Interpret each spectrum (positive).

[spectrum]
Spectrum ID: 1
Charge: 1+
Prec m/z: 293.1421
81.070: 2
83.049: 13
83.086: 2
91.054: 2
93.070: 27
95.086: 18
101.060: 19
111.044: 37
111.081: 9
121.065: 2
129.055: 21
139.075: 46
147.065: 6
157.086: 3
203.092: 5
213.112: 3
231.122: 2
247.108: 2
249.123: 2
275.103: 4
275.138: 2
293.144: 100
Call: Formula candidates: C13H25O5S+, score 0.64. If right, neutral C13H24O5S, [M+H]+. Under C13H25O5S+: fragments: 213.112 C11H17O4+, 203.092 C9H15O5+, 157.086 C8H13O3+, 147.065 C6H11O4+, 139.075 C8H11O2+, 129.055 C6H9O3+, 111.081 C7H11O+, 111.044 C6H7O2+, 101.060 C5H9O2+, 95.086 C7H11+, 93.070 C7H9+, 83.086 C6H11+, 83.049 C5H7O+, 81.070 C6H9+. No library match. It comes off at 1.2 min.

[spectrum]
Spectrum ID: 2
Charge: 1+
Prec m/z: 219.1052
81.070: 6 C6H9+
83.049: 14 C5H7O+
85.029: 10 C4H5O2+
86.032: 6
91.054: 4 C7H7+
93.070: 97 C7H9+
95.086: 19 C7H11+
97.065: 6 C6H9O+
101.060: 49 C5H9O2+
111.044: 51 C6H7O2+
111.081: 28 C7H11O+
121.065: 4 C8H9O+ loss of C2H10O2S
129.055: 29 C6H9O3+ loss of C4H10S
139.075: 32 C8H11O2+ loss of C2H8OS
147.065: 7
157.086: 3
219.105: 100 C10H19O3S+ precursor
Call: Best ion formula, uncertain: C10H19O3S+. This spectrum alone may not be enough to confirm it. Estimated probability 0.73. It comes off at 1.1 min.

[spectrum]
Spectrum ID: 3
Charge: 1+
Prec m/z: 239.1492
89.060: 100 C4H9O2+
133.086: 44
151.097: 3
177.113: 4
179.090: 3
193.097: 4
221.092: 10
Call: [M+H]+ of C10H22O6, probably pentaethylene glycol, OCCOCCOCCOCCOCCO. Likely class: Organooxygen compounds. Estimated probability 0.82. It comes off at 0.9 min.
Structure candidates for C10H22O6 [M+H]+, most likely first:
- pentaethylene glycol, OCCOCCOCCOCCOCCO (82%)
- none of these (18%)

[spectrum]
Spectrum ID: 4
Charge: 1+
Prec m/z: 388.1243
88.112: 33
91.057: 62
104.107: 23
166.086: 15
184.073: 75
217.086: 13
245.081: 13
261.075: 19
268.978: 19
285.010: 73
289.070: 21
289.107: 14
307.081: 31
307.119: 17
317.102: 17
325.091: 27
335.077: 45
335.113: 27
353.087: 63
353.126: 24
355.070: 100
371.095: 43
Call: Mass differences fit H2O + NH3 to 353.087. Fragments with one fitting formula: 166.086 C9H12NO2+, 104.107 C5H14NO+, 88.112 C5H14N+. Possible markers: 104.107 (choline). No confident formula. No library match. It comes off at 1.2 min.

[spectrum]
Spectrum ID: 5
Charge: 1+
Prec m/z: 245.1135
83.049: 1 C5H7O+
93.070: 1 C7H9+
95.049: 1 C6H7O+
95.086: 2 C7H11+
99.044: 2 C5H7O2+
111.044: 2 C6H7O2+
119.086: 3 C9H11+
123.080: 3 C8H11O+
137.071: 2 C7H9N2O+
137.096: 3 C9H13O+
144.065: 1 C6H10NO3+
146.081: 4 C6H12NO3+ loss of C4H5NO2
147.080: 3
165.092: 3
186.100: 18
197.092: 1 C9H13N2O3+ loss of CH4O2
199.107: 2 C9H15N2O3+ loss of CH2O2
203.102: 2 C8H15N2O4+ loss of C2H2O
209.093: 5 C10H13N2O3+ loss of 2 H2O
227.100: 3
230.090: 13 C9H14N2O5+•
245.113: 100 C10H17N2O5+ precursor
Call: [M+H]+ of C10H16N2O5; best candidate, uncertain: Palythine, COC1=C(N)CC(O)(CO)CC1=NCC(=O)O. Likely class: Carboxylic acids and derivatives. Estimated probability 0.55. It comes off at 0.8 min.
Structure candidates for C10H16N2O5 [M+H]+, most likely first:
- Palythine, COC1=C(N)CC(O)(CO)CC1=NCC(=O)O (55%)
- none of these (45%)

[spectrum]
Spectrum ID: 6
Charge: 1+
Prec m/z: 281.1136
119.086: 3 C9H11+
120.081: 7 C8H10N+
123.080: 3 C8H11O+
191.118: 4 C11H15N2O+ loss of C2H2O4
193.098: 3 C10H13N2O2+ loss of C3H4O3
207.113: 3 C11H15N2O2+ loss of C2H2O3
217.100: 6
218.082: 5 C12H12NO3+ loss of CH5NO2
219.113: 8 C12H15N2O2+ loss of CH2O3
221.093: 4 C11H13N2O3+ loss of C2H4O2
235.108: 10 C12H15N2O3+ loss of CH2O2
236.093: 4 C12H14NO4+ loss of CH3NO
237.124: 4 C12H17N2O3+ loss of CO2
245.093: 9 C13H13N2O3+ loss of 2 H2O
245.130: 11
246.077: 3 C13H12NO4+ loss of H2O + NH3
249.088: 3 C12H13N2O4+ loss of CH4O
263.103: 36 C13H15N2O4+ loss of H2O
263.140: 17
264.084: 6
264.127: 3
281.115: 100 C13H17N2O5+ precursor
Call: The ion is C13H17N2O5+. A better scan would help confirm this. Estimated probability 0.97. It comes off at 1.1 min.

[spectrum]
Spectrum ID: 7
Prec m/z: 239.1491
89.060: 100 C4H9O2+
133.086: 48
151.097: 3
177.114: 4
178.086: 8
179.090: 34
193.098: 4
221.093: 11
221.128: 4
Call: Tentatively pentaethylene glycol, OCCOCCOCCOCCOCCO or a related isomer (C10H22O6, [M+H]+). A better scan would help confirm this. Estimated probability 0.54. It comes off at 1.0 min.
Structure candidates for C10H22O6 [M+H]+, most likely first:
- pentaethylene glycol, OCCOCCOCCOCCOCCO (38%)
- none of these (62%)

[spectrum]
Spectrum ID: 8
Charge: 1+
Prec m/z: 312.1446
85.029: 8 C4H5O2+
95.086: 6 C7H11+
97.029: 10 C5H5O2+
115.039: 6 C5H7O3+
127.039: 7 C6H7O3+
133.101: 11
161.096: 7 C11H13O+
166.073: 18
175.113: 9 C12H15O+
180.088: 14
193.123: 6 C12H17O2+
203.107: 8 C13H15O2+
220.133: 5 C13H18NO2+ loss of C2H4O4
248.129: 11 C14H18NO3+ loss of CH2O2 + H2O
266.140: 23 C14H20NO4+ loss of CH2O2
267.100: 8
267.131: 8
294.096: 16
294.138: 8
295.090: 7
295.126: 10
312.146: 100 C15H22NO6+ precursor
Call: Best ion formula, uncertain: C15H22NO6+. Estimated probability 0.52. It comes off at 0.8 min.
Structure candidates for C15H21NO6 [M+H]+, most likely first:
- Domoic acid, CC(=CC=CC(C)C(=O)O)C1CNC(C(=O)O)C1CC(=O)O (25%)
- none of these (75%)

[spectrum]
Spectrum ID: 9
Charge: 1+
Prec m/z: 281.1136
120.081: 9 C8H10N+
136.076: 3 C8H10NO+
164.107: 3 C10H14NO+
174.091: 3 C11H12NO+
192.102: 3 C11H14NO2+ loss of C2H3NO3
193.098: 4 C10H13N2O2+ loss of C3H4O3
207.114: 3
217.099: 5
218.082: 3 C12H12NO3+ loss of CH5NO2
219.113: 7 C12H15N2O2+ loss of CH2O3
220.096: 3 C12H14NO3+ loss of CH3NO2
221.093: 4 C11H13N2O3+ loss of C2H4O2
235.109: 10 C12H15N2O3+ loss of CH2O2
236.092: 3 C12H14NO4+ loss of CH3NO
237.124: 3 C12H17N2O3+ loss of CO2
245.093: 9 C13H13N2O3+ loss of 2 H2O
245.129: 9
263.103: 37 C13H15N2O4+ loss of H2O
263.139: 18
264.085: 6
264.124: 4
281.114: 100 C13H17N2O5+ precursor
Call: The ion is C13H17N2O5+. A better scan would help confirm this. Estimated probability 0.98. It comes off at 1.2 min.

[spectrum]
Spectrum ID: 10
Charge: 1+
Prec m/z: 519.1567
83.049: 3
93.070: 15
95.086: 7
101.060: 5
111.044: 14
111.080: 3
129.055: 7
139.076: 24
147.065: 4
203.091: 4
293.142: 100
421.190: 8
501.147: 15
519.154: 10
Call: Mass differences fit H2O to 501.147. Fragments with one fitting formula: 139.076 C8H11O2+, 129.055 C6H9O3+, 111.044 C6H7O2+, 101.060 C5H9O2+, 95.086 C7H11+, 93.070 C7H9+. Formula candidates: C26H26F3N2O4S+, score 0.14. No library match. It comes off at 1.0 min.

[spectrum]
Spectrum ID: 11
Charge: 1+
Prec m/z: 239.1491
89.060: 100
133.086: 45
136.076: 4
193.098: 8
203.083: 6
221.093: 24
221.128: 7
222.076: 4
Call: Fragments with one fitting formula: 89.060 C4H9O2+. Possible markers: 89.060 (polyethylene glycol unit). Formula candidates: C10H23O6+, score 0.31. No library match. It comes off at 1.1 min.

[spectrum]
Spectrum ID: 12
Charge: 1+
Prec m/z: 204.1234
85.029: 100 C4H5O2+
126.055: 4
138.055: 7 C7H8NO2+ loss of C2H10O2
144.066: 4
144.102: 4 C7H14NO2+ loss of C2H4O2
145.050: 16 C6H9O4+ loss of C3H9N
204.123: 46 C9H18NO4+ precursor
Call: Tentatively Acetylcarnitine, CC(=O)OC(CC(=O)O)C[N+](C)(C)C or a related isomer (C9H18NO4, [M]+). Estimated probability 0.57. It comes off at 0.7 min.
Structure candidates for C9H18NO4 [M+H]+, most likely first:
- Acetylcarnitine, CC(=O)OC(CC(=O)O)C[N+](C)(C)C (30%)
- none of these (70%)

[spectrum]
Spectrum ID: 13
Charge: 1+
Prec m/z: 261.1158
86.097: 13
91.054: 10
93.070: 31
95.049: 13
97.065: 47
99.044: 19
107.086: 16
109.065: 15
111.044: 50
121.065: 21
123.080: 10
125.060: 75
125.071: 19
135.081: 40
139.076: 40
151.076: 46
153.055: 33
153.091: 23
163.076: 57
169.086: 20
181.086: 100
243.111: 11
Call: Fragments with one fitting formula: 169.086 C9H13O3+, 153.091 C9H13O2+, 139.076 C8H11O2+, 125.060 C7H9O2+, 123.080 C8H11O+, 111.044 C6H7O2+, 109.065 C7H9O+, 107.086 C8H11+, 99.044 C5H7O2+, 97.065 C6H9O+, 95.049 C6H7O+, 93.070 C7H9+, 91.054 C7H7+. No confident formula. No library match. It comes off at 1.2 min.

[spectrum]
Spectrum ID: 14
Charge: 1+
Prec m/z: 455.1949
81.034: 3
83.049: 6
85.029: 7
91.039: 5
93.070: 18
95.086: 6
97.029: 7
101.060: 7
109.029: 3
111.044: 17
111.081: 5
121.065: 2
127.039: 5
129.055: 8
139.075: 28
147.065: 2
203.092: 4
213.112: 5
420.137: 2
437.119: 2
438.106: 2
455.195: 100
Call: Fragments with one fitting formula: 147.065 C6H11O4+, 139.075 C8H11O2+, 129.055 C6H9O3+, 127.039 C6H7O3+, 121.065 C8H9O+, 111.081 C7H11O+, 111.044 C6H7O2+, 109.029 C6H5O2+, 101.060 C5H9O2+, 97.029 C5H5O2+, 95.086 C7H11+, 93.070 C7H9+, 91.039 C3H7O3+, 85.029 C4H5O2+, 83.049 C5H7O+, 81.034 C5H5O+. Formula candidates: C19H35O10S+, score 0.14. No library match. It comes off at 1.1 min.

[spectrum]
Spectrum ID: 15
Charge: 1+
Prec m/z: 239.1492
89.060: 100 C4H9O2+
133.086: 47
137.046: 6
151.097: 4 C6H15O4+ loss of C4H8O2
177.113: 3
178.086: 4
179.091: 17
193.099: 4
221.094: 7
221.131: 4
Call: [M+H]+ of C10H22O6, probably pentaethylene glycol, OCCOCCOCCOCCOCCO. Likely class: Organooxygen compounds. Estimated probability 0.81. It comes off at 0.8 min.
Structure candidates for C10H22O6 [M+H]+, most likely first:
- pentaethylene glycol, OCCOCCOCCOCCOCCO (81%)
- none of these (19%)

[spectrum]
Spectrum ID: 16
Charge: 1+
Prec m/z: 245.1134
110.060: 1
137.071: 2 C7H9N2O+
150.079: 1
163.086: 1 C9H11N2O+ loss of CH6O4
170.082: 1
184.084: 1
186.100: 17
197.092: 1 C9H13N2O3+ loss of CH4O2
199.108: 1 C9H15N2O3+ loss of CH2O2
203.103: 1
209.092: 4 C10H13N2O3+ loss of 2 H2O
227.104: 1 C10H15N2O4+ loss of H2O
230.090: 14 C9H14N2O5+•
245.113: 100 C10H17N2O5+ precursor
Call: [M+H]+ of C10H16N2O5, probably Palythine, COC1=C(NCC(=O)O)CC(O)(CO)CC1=N. Likely class: Carboxylic acids and derivatives. Estimated probability 0.79. It comes off at 0.9 min.
Structure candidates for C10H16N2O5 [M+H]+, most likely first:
- Palythine, COC1=C(NCC(=O)O)CC(O)(CO)CC1=N (79%)
- none of these (21%)

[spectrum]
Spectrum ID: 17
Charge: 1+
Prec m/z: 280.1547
88.112: 2 C5H14N+
101.060: 2 C5H9O2+
111.045: 2 C6H7O2+
115.087: 3
120.081: 2 C8H10N+
125.060: 1 C7H9O2+
149.024: 2 C8H5O3+
150.027: 2
190.086: 1 C11H12NO2+ loss of C4H10O2
206.082: 1 C11H12NO3+ loss of C4H10O
216.102: 2 C13H14NO2+ loss of C2H8O2
220.098: 2 C12H14NO3+ loss of C3H8O
234.077: 1
234.113: 2 C13H16NO3+ loss of C2H6O
234.150: 2 C14H20NO2+ loss of CH2O2
235.109: 2
248.092: 2
262.105: 5
262.146: 2
263.104: 3
263.137: 2
280.156: 100 C15H22NO4+ precursor
Call: Best ion formula, uncertain: C15H22NO4+. Estimated probability 0.75. It comes off at 1.1 min.

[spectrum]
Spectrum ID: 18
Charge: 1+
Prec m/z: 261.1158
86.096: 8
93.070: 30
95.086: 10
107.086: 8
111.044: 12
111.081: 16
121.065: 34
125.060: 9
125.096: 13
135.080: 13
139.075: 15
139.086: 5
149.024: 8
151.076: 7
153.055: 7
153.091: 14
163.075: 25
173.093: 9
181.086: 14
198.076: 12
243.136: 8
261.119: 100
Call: Fragments with one fitting formula: 125.096 C8H13O+, 125.060 C7H9O2+, 111.081 C7H11O+, 111.044 C6H7O2+, 107.086 C8H11+, 95.086 C7H11+, 93.070 C7H9+. No confident formula. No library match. It comes off at 0.8 min.

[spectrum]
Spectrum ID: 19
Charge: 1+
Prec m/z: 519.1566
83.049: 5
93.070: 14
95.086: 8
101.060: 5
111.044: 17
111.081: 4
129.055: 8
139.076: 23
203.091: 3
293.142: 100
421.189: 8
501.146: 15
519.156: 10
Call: Mass differences fit H2O to 501.146. Formula candidates: C26H28N2NaO6S+, score 0.68. If right, neutral C26H28N2O6S, [M+Na]+. Under C26H28N2NaO6S+: fragments: 501.146 C26H26N2NaO5S+, 421.189 C26H26N2NaO2+, 139.076 C8H11O2+, 129.055 C6H9O3+, 111.044 C6H7O2+, 101.060 C5H9O2+, 95.086 C7H11+, 93.070 C7H9+, 83.049 C5H7O+. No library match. It comes off at 0.8 min.

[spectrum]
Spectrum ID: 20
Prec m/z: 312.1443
88.112: 9 C5H14N+
95.086: 6 C7H11+
133.101: 6
152.071: 7 C8H10NO2+
161.096: 8 C11H13O+
166.072: 7
175.112: 6 C12H15O+
180.088: 12
193.122: 8 C12H17O2+
203.107: 9 C13H15O2+
220.134: 8 C13H18NO2+ loss of C2H4O4
248.091: 9
248.129: 11 C14H18NO3+ loss of CH2O2 + H2O
266.140: 31 C14H20NO4+ loss of CH2O2
267.099: 7
267.135: 14
276.087: 6
294.095: 12
294.136: 14
295.092: 11
295.128: 16
312.146: 100 C15H22NO6+ precursor
Call: [M+H]+ of C15H21NO6; best candidate, uncertain: Domoic acid, CC(=CC=CC(C)C(=O)O)C1CNC(C(=O)O)C1CC(=O)O. A better scan would help confirm this. Estimated probability 0.53. It comes off at 1.2 min.
Structure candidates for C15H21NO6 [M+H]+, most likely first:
- Domoic acid, CC(=CC=CC(C)C(=O)O)C1CNC(C(=O)O)C1CC(=O)O (53%)
- Isodomoic acid B, CC(=CCC=C(C)C1CNC(C(=O)O)C1CC(=O)O)C(=O)O (13%)
- Isodomoic acid c, C=C(CCC=C(C)C(=O)O)C1CNC(C(=O)O)C1CC(=O)O (5%)
- none of these (29%)

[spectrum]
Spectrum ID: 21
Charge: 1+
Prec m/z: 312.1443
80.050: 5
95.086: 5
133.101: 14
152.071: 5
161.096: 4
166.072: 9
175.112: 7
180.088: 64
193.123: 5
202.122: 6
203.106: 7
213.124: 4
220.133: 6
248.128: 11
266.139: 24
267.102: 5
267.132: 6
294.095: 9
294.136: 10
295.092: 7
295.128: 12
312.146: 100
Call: The ion is C15H22NO6+. A better scan would help confirm this. It comes off at 1.0 min.

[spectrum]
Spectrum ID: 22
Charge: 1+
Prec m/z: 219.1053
81.070: 6 C6H9+
83.049: 20 C5H7O+
85.028: 13 C4H5O2+
86.032: 10
93.070: 92 C7H9+
95.049: 7 C6H7O+
95.085: 24 C7H11+
101.060: 48 C5H9O2+
109.065: 7 C7H9O+
111.044: 52 C6H7O2+
111.080: 23 C7H11O+
121.066: 6 C8H9O+ loss of C2H10O2S
129.055: 23 C6H9O3+ loss of C4H10S
139.076: 45 C8H11O2+ loss of C2H8OS
147.065: 8
154.933: 9
172.943: 32
173.095: 8
190.953: 24
195.958: 15
203.144: 61
219.106: 100 C10H19O3S+ precursor
Call: Best ion formula, uncertain: C10H19O3S+. This spectrum alone may not be enough to confirm it. Estimated probability 0.70. It comes off at 0.8 min.

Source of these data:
Source given for the study: Ocean Environmental Samples
MS platform: Q Exactive
This injection: method: Q Exactive
Project: 220420 EcoHABMBARI0421 EnvMetabOrbi
MassIVE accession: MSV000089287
